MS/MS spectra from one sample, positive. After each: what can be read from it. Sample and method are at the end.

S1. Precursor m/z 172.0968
83.0498	11	C5H7O+ (loss of C3H7NO2)
83.0870	4
86.0614	3
87.0446	100	C4H7O2+ (loss of C4H7NO)
88.0487	4
89.0714	13
89.9411	3
90.9047	4
100.0768	3
100.1137	4
101.0601	14	C5H9O2+ (loss of C3H5NO)
107.9508	8
111.0444	27	C6H7O2+ (loss of C2H7NO)
114.0928	5
125.9628	7
127.0772	5
129.0548	20	C6H9O3+ (loss of C2H5N)
130.9665	14
146.9628	3
148.9770	32
149.9425	14
149.9633	3
150.0160	4
155.0702	31	C8H11O3+ (loss of NH3)
172.0966	27	C8H14NO3+ precursor
Best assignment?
Ion formula probably C8H14NO3+. Retention 53 s.

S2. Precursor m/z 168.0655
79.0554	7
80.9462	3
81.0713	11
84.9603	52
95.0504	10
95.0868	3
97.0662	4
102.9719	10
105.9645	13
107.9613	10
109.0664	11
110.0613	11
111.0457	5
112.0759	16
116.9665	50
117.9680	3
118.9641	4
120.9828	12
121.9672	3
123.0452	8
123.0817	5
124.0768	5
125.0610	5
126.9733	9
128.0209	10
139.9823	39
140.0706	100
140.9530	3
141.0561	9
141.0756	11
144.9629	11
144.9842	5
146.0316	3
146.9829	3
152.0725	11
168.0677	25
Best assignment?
Composition C8H10NO3+; not identified further. A better scan would help confirm this. Much of the strong signal is not assigned to this ion. Retention 52 s.

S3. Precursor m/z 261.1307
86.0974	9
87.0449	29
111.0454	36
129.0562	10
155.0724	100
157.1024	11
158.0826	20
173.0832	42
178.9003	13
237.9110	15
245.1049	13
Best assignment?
Not annotated. Retention 55 s.

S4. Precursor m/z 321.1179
81.0341	44	C5H5O+
85.0290	39	C4H5O2+
87.0082	11	C3H3O3+
87.0453	2
97.0299	27
99.0445	29	C5H7O2+
101.0601	60	C5H9O2+
102.0645	3
105.0197	6
109.0287	41	C6H5O2+
110.0328	3
111.0457	6
127.0392	100	C6H7O3+ (loss of C7H14O6)
128.0442	9
145.0510	3
155.0722	6
157.0871	5	C8H13O3+ (loss of C5H8O6)
181.0887	7
189.0411	3
199.0993	7
213.0426	7
217.1104	6
231.0536	18
285.1010	8
303.1116	3
What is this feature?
Ion C13H21O9+, likely [M+H]+ of C13H20O9; structure open. Retention 46 s.

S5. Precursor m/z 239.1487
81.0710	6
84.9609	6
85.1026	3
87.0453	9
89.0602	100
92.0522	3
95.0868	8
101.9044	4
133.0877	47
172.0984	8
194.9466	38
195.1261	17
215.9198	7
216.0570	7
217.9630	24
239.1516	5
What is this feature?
Composition C10H23O6+; not identified further. Possibly formed in the source. Much of the strong signal is not assigned to this ion. Retention 62 s.

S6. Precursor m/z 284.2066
81.0708	5	C6H9+
85.1022	6	C6H13+ (loss of C6H17NO6)
89.0604	50	C4H9O2+ (loss of C8H21NO4)
90.1252	4
95.0866	8	C7H11+ (loss of C5H19NO6)
133.0865	46	C6H13O3+ (loss of C6H17NO3)
158.9414	5
177.1140	9
195.1246	6
239.1490	100	C10H23O6+ (loss of C2H7N)
240.1537	14
Best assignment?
Tentatively 3,6,9,12,15-Pentaoxaheptadecan-1-ol, CCOCCOCCOCCOCCOCCO (C12H26O6, [M+NH4]+). Class: Organooxygen compounds. Retention 65 s.
Structure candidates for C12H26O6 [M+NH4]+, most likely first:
- 0.53 3,6,9,12,15-Pentaoxaheptadecan-1-ol, CCOCCOCCOCCOCCOCCO
- 0.47 none of these

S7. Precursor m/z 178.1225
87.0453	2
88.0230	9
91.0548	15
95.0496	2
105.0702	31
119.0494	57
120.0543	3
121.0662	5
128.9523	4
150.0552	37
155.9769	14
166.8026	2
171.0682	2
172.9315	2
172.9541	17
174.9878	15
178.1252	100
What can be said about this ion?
Neutral losses: C3H9N to 119.0494. Fragments with one fitting formula: 105.0702 C8H9+, 91.0548 C7H7+. Often a marker: 91.0548 (benzyl or tropylium); isomers are possible. Retention 63 s.

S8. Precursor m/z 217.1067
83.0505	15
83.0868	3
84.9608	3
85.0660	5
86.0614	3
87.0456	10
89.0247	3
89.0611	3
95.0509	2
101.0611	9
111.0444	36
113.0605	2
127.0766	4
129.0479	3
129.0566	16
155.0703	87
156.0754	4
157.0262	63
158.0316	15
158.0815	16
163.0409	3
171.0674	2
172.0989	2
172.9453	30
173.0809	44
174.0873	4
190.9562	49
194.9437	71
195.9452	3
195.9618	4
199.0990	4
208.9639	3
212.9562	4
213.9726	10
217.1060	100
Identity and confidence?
Fragments with one fitting formula: 158.0815 C7H12NO3+, 111.0444 C6H7O2+. Retention 60 s.

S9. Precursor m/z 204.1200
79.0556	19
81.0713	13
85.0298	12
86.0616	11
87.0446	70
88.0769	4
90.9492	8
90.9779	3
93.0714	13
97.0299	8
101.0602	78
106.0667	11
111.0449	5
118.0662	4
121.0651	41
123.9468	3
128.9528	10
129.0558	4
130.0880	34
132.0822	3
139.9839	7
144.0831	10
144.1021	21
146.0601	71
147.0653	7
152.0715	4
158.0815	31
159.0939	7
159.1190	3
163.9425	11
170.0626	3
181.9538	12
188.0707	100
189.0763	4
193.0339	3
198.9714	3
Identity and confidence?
Fragments with one fitting formula: 158.0815 C7H12NO3+. Retention 63 s.

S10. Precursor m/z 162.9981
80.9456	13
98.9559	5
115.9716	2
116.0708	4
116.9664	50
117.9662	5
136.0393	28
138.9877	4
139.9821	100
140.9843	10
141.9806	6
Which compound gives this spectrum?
Reads as inorganic or metal-containing ion. Retention 52 s.

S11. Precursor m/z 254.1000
86.0615	6
87.0446	59	C4H7O2+ (loss of C6H10NNaO3)
89.0613	9
101.0614	6
105.0716	4
133.0875	4
172.0969	100	C8H14NO3+ (loss of C2H3NaO2)
173.1008	12
186.1154	12
194.0818	5	C10H12NO3+ (loss of H5NaO2)
213.9234	11
232.0300	2
232.9299	4
236.1326	6
239.1532	4
250.9433	4
Best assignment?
Ion C10H17NNaO5+, likely [M+Na]+ of C10H17NO5; structure open. A better scan would help confirm this. Retention 64 s.
Structure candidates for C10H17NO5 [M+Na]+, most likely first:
- 0.29 2-[acetyl(2-acetyloxyethyl)amino]ethyl acetate, CC(=O)OCCN(CCOC(C)=O)C(C)=O
- 0.71 none of these

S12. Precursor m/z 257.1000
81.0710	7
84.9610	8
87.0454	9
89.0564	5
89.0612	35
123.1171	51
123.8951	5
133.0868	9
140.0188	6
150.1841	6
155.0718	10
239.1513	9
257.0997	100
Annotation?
Fragments with one fitting formula: 133.0868 C6H13O3+. Often a marker: 133.0868 (polyethylene glycol unit); isomers are possible. Retention 62 s.

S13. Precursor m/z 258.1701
84.0816	5	C5H10N+ (loss of C8H14O4)
87.0408	4
87.0451	11	C4H7O2+ (loss of C9H17NO2)
95.0865	4	C7H11+ (loss of C6H13NO4)
123.1175	27
140.1447	4	C9H18N+ (loss of C4H6O4)
155.0721	17
190.9547	5
215.9022	5
235.0830	4
258.1700	100	C13H24NO4+ precursor
Annotation?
Ion formula probably C13H24NO4+. Retention 63 s.
Structure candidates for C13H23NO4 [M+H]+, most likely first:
- 0.12 ethyl N-(5-oxo-4,4-dipropyloxolan-3-yl)carbamate, CCCC1(CCC)C(=O)OCC1NC(=O)OCC
- 0.88 none of these

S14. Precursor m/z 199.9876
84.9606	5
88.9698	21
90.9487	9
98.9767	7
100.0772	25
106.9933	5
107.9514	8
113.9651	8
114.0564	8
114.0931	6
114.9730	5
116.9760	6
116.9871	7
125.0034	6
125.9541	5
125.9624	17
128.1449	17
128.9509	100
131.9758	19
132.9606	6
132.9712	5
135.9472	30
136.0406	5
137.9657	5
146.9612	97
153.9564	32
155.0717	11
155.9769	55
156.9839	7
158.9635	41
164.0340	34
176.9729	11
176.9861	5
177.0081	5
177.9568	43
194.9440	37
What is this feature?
Reads as inorganic or metal-containing ion. Retention 56 s.

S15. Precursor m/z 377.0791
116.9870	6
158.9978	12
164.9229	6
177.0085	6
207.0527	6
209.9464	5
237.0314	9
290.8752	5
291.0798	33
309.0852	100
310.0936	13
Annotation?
Probably not a sample metabolite as such: iron adduct ion, FeC16H21N2O5+. Retention 44 s.

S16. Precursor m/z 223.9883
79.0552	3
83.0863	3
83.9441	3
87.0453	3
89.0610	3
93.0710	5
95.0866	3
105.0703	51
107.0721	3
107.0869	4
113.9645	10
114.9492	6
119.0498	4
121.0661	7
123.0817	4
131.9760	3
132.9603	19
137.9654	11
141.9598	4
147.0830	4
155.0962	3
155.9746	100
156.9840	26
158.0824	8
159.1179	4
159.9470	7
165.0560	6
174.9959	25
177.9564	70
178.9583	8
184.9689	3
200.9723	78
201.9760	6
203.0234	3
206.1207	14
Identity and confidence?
Reads as inorganic or metal-containing ion. Retention 56 s.

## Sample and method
Source: Zea mays
Acquired on: Q-Exactive
This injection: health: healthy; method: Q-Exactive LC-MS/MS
Dataset: 3D-Maize I
Tags: Maize, Metabolomics, LC-MS/MS
